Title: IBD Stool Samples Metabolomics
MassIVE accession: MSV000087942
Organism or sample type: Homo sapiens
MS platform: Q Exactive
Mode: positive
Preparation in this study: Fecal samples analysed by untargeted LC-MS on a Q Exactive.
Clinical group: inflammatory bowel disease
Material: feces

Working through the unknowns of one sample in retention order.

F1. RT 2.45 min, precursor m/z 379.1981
strong (>30%): 72.0811 [C4H10N+] 120.0810 [C8H10N+] 186.1242 [C8H16N3O2+]
medium (5-30%): 70.0655 [C4H8N+] 84.0809 [C5H10N+] 86.0966 [C5H12N+] 87.0554 [C3H7N2O+] 116.0709 [C5H10NO2+] 127.0870 [C6H11N2O+] 141.1027 [C7H13N2O+] 143.1182 [C7H15N2O+] 166.0864 [C9H12NO2+] 169.0974 [C8H13N2O2+] 187.1083 [C8H15N2O3+] 187.1278 214.1190 [C9H16N3O3+] 235.1079 [C12H15N2O3+]
weak (<5%): 55.0548 88.0394 118.0865 123.0441 129.1025 [C6H13N2O+] 130.0656 [C9H8N+] 152.0711 171.1130 233.1135 263.1029 268.1275
-> Tentatively Asn-Val-Phe, CC(C)C(NC(=O)C(N)CC(N)=O)C(=O)NC(Cc1ccccc1)C(=O)O or a related isomer (C18H26N4O5, [M+H]+). Class: Polypeptides. (p = 0.66).
Possible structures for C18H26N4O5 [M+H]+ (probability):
- Asn-Val-Phe, CC(C)C(NC(=O)C(N)CC(N)=O)C(=O)NC(Cc1ccccc1)C(=O)O (0.66)
- other (0.34)

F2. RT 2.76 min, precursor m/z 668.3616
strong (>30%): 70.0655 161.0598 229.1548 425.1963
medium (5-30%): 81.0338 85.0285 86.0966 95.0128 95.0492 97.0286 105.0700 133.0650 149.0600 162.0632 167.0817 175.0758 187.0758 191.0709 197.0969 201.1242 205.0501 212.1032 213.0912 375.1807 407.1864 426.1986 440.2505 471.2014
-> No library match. Formula: undetermined. Small ions: 167.0817 C8H11N2O2+, 105.0700 C8H9+, 97.0286 C5H5O2+, 95.0492 C6H7O+, 95.0128 C5H3O2+, 86.0966 C5H12N+, 85.0285 C4H5O2+, 81.0338 C5H5O+, 70.0655 C4H8N+.

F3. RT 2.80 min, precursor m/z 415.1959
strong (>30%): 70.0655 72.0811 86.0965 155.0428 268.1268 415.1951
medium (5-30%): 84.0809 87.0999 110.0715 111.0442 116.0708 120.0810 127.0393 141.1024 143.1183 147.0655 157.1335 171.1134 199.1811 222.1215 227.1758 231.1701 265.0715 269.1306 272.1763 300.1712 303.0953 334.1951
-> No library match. Formula: undetermined. Small ions: 171.1134 C8H15N2O2+, 147.0655 C6H11O4+, 143.1183 C7H15N2O+, 141.1024 C7H13N2O+, 127.0393 C6H7O3+, 120.0810 C8H10N+, 116.0708 C5H10NO2+, 111.0442 C6H7O2+, 110.0715 C5H8N3+, 86.0965 C5H12N+, 84.0809 C5H10N+, 72.0811 C4H10N+, 70.0655 C4H8N+.

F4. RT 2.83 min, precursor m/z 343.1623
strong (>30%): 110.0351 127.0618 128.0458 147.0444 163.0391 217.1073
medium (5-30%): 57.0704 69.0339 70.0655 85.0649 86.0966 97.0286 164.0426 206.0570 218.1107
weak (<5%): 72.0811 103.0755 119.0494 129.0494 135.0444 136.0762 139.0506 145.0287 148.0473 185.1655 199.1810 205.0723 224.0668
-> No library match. Formula: undetermined. Small ions: 110.0351 C4H4N3O+, 97.0286 C5H5O2+, 86.0966 C5H12N+, 85.0649 C5H9O+, 70.0655 C4H8N+, 69.0339 C4H5O+, 57.0704 C4H9+.

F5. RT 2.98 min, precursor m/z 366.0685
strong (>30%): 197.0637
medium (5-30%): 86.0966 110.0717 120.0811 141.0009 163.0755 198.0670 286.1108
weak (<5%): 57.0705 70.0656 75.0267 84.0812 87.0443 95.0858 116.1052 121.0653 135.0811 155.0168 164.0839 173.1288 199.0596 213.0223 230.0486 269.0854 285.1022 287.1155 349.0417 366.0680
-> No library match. Tentative formulas, best first: C13H20NO7S2+, score 0.18; C16H17ClN3O3S+, score 0.16. Losses from the precursor: SO3 to 286.1108. Small ions: 120.0811 C8H10N+, 110.0717 C5H8N3+, 86.0966 C5H12N+.

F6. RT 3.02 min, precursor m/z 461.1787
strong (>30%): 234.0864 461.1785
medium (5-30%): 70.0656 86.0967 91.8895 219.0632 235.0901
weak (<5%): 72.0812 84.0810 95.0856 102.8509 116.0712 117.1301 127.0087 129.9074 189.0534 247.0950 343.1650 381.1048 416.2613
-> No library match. Formula: undetermined. Small ions: 86.0967 C5H12N+, 70.0656 C4H8N+.

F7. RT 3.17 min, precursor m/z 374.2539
strong (>30%): 60.0812 [C3H10N+] 120.0812 [C8H10N+] 135.1171 [C10H15+] 374.2542 [C19H36NO6+ (precursor)]
medium (5-30%): 57.0704 [C4H9+] 67.0546 [C5H7+] 69.0702 [C5H9+] 71.0418 71.0495 [C4H7O+] 85.0285 [C4H5O2+] 86.0965 [C5H12N+] 93.0699 [C7H9+] 95.0492 [C6H7O+] 97.0649 [C6H9O+] 107.0857 [C8H11+] 109.1014 [C8H13+] 127.1120 [C8H15O+] 137.0603 [C8H9O2+] 141.1027 151.0393 [C8H7O3+] 153.1277 [C10H17O+] 166.0864 [C9H12NO2+] 171.1386 [C10H19O2+] 173.9819 177.0548 [C10H9O3+] 211.1081 297.1695 [C16H25O5+ (loss of C3H11NO)] 307.8582
-> C19H36NO6+; most likely C19H35NO6 as [M+H]+. No structure assigned. Class: Fatty Acyls. A better scan would help confirm this. (p = 0.82)

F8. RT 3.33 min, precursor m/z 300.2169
strong (>30%): 85.0286 [C4H5O2+] 147.0444 [C9H7O2+]
medium (5-30%): 86.0966 [C5H12N+] 119.0494 [C8H7O+] 139.1122 [C9H15O+] 148.0477 241.1436 [C13H21O4+ (loss of C3H9N)] 300.2171 [C16H30NO4+ (precursor)]
weak (<5%): 60.0813 69.0703 72.0811 89.0598 91.8904 95.0856 109.1013 111.1170 [C8H15+] 121.1015 122.0606 132.1021 136.0397 142.1232 156.1385 180.1022 255.0654 255.1130 256.0971
-> Best ion formula, uncertain: C16H30NO4+. Class: Fatty Acyls. A better scan would help confirm this. (p = 0.90)

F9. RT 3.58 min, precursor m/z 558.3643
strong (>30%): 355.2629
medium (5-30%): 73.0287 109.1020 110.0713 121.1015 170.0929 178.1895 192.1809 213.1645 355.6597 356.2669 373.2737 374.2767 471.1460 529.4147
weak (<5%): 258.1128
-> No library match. Formula: undetermined. Small ions: 121.1015 C9H13+, 110.0713 C5H8N3+, 109.1020 C8H13+, 73.0287 C3H5O2+.

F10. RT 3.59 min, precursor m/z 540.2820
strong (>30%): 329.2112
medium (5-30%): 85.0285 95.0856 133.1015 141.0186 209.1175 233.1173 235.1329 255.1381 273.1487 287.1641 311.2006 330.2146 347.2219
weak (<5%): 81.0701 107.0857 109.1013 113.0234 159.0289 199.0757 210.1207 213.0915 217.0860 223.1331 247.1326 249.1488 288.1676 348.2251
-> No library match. Tentative formulas, best first: C27H42NO10+, score 0.69. The first would be C27H38O10 as [M+NH4]+. If C27H42NO10+: fragment formulas: 347.2219 C21H31O4+, 329.2112 C21H29O3+, 311.2006 C21H27O2+, 287.1641 C18H23O3+, 273.1487 C17H21O3+, 255.1381 C17H19O2+, 249.1488 C15H21O3+, 235.1329 C14H19O3+, 233.1173 C14H17O3+, 223.1331 C13H19O3+, 213.0915 C14H13O2+, 209.1175 C12H17O3+, 141.0186 C6H5O4+, 133.1015 C10H13+, 109.1013 C8H13+, 95.0856 C7H11+, 85.0285 C4H5O2+.

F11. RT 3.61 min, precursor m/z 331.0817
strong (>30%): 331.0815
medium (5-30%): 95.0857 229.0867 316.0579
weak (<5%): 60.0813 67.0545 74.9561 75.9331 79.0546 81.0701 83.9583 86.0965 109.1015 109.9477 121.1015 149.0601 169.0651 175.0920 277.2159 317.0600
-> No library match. Formula: undetermined. Small ions: 121.1015 C9H13+, 109.1015 C8H13+, 95.0857 C7H11+, 86.0965 C5H12N+, 81.0701 C6H9+, 79.0546 C6H7+, 67.0545 C5H7+, 60.0813 C3H10N+.

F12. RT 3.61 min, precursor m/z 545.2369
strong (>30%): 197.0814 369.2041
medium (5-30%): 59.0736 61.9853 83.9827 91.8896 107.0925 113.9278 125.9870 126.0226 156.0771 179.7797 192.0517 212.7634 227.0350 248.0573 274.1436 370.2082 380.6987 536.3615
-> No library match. Formula: undetermined. Losses from the precursor: C6H8O6 to 369.2041. Small ions: 156.0771 C6H10N3O2+.

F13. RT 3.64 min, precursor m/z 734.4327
strong (>30%): 355.2635 [C24H35O2+] 373.2740 [C24H37O3+]
medium (5-30%): 245.1542 [C16H21O2+] 356.2669 374.2776
weak (<5%): 57.0341 70.0655 75.0445 [C3H7O2+] 85.0287 91.8896 119.8758 135.1175 163.0391 163.0513 199.8602 209.1328 213.1646 [C16H21+] 236.2626 243.7371 319.2425 [C24H31+] 337.2537 [C24H33O+] 338.2571 357.2691 391.2856 [C24H39O4+] 487.7825 523.1119 574.2784 690.8198
-> C36H64NO14+; most likely C36H60O14 as [M+NH4]+. No structure assigned. Class: Steroids and steroid derivatives. (p = 0.78)

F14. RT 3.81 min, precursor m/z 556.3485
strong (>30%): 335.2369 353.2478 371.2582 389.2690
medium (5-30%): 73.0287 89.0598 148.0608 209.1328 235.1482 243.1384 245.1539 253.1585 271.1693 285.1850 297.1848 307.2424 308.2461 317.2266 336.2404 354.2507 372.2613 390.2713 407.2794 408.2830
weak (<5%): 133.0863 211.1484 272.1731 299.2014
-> Best ion formula, uncertain: C29H50NO9+. This ion alone may not settle the call. Some main peaks are unassigned, so the spectrum may be mixed.

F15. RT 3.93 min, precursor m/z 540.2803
strong (>30%): 162.1126 [C7H16NO3+] 311.2007 [C21H27O2+]
medium (5-30%): 86.0602 88.0395 104.0708 121.1017 [C9H13+] 141.0187 [C6H5O4+] 186.1136 [C9H16NO3+] 199.1489 [C15H19+] 209.1334 [C16H17+] 223.1123 [C16H15O+] 227.1443 [C16H19O+] 241.1227 [C16H17O2+] 293.1905 [C21H25O+] 312.2042 319.2416 [C24H31+] 321.1862 329.2117 [C21H29O3+] 330.2150 337.2531 [C24H33O+] 338.2573 440.3165 441.3200 458.3266 476.3376
weak (<5%): 85.0285 [C4H5O2+] 213.1646 [C16H21+] 477.3396
-> Best ion formula, uncertain: C27H42NO10+. (p = 0.54)

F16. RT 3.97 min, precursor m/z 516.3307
strong (>30%): 162.1126 [C7H16NO3+] 464.2831 516.3310 [C28H47NNaO6+ (precursor)]
medium (5-30%): 126.0222 175.1483 [C13H19+] 201.1641 [C15H21+] 208.0644 215.1788 [C16H23+] 321.2566 339.2690 [C24H35O+] 465.2867
weak (<5%): 52.9298 80.0836 91.8881 91.8906 93.0700 [C7H9+] 102.0912 [C5H12NO+] 107.0856 [C8H11+] 113.0965 [C7H13O+] 121.1015 [C9H13+] 123.9569 147.1171 [C11H15+] 149.1327 [C11H17+] 276.1251 368.9395
-> C28H47NNaO6+; most likely C28H47NO6 as [M+Na]+. No structure assigned. Class: Steroids and steroid derivatives. This ion alone may not settle the call. (p = 0.90)

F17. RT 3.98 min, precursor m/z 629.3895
strong (>30%): 307.2424 [C23H31+] 325.2527 [C23H33O+] 326.2561 343.2633 [C23H35O2+] 381.3150 399.3260 [C27H43O2+]
medium (5-30%): 81.0701 [C6H9+] 91.8896 95.0855 [C7H11+] 107.0857 [C8H11+] 109.1014 [C8H13+] 141.0186 [C6H5O4+] 145.1019 [C11H13+] 199.1488 [C15H19+] 213.1640 [C16H21+] 215.1796 [C16H23+] 251.1792 [C19H23+] 253.1955 [C19H25+] 281.2269 [C21H29+] 308.2452 344.2674 363.3044 364.3082 382.3189 383.2954 400.3300 401.3055 [C26H41O3+] 417.3372 [C27H45O3+]
-> C33H57O11+; most likely C33H56O11 as [M+H]+. No structure assigned. Class: Steroids and steroid derivatives. A better scan would help confirm this. (p = 0.88)

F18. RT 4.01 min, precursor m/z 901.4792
strong (>30%): 71.0495 [C4H7O+] 85.0286 [C4H5O2+] 129.0550 [C6H9O3+] 253.1952 [C19H25+] 271.2057 [C19H27O+]
medium (5-30%): 57.0340 [C3H5O+] 83.0492 [C5H7O+] 91.8879 91.8908 107.0858 [C8H11+] 111.0446 [C6H7O2+] 127.0391 [C6H7O3+] 132.0888 147.0653 [C6H11O4+] 147.1171 [C11H15+] 157.1013 [C12H13+] 254.1992 272.2092 369.0606 [C19H13O8+] 413.3051 [C27H41O3+] 414.3089 431.3156 [C27H43O4+] 432.3183 489.4909 582.9889 689.4331 [C32H65O15+] 690.4608 695.9862
-> Tentatively CC1OC(OC2C(OC3CCC4(C)C(=CCC5C4CCC4(C)C5CC5OC6(CCC(CO)CO6)C(C)C54)C3)OC(CO)C(OC3OC(CO)C(O)C(O)C3O)C2O)C(O)C(O)C1O or a related isomer (C45H72O18, [M+H]+). Class: Steroids and steroid derivatives. (p = 0.52)

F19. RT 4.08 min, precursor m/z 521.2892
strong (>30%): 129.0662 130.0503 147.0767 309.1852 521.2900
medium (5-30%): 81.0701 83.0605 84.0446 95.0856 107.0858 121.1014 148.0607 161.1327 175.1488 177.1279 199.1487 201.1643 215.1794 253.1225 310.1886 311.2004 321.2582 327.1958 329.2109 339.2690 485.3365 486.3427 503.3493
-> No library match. Formula: undetermined. Small ions: 161.1327 C12H17+, 147.0767 C5H11N2O3+, 130.0503 C5H8NO3+, 129.0662 C5H9N2O2+, 121.1014 C9H13+, 107.0858 C8H11+, 95.0856 C7H11+, 84.0446 C4H6NO+, 83.0605 C4H7N2+, 81.0701 C6H9+.
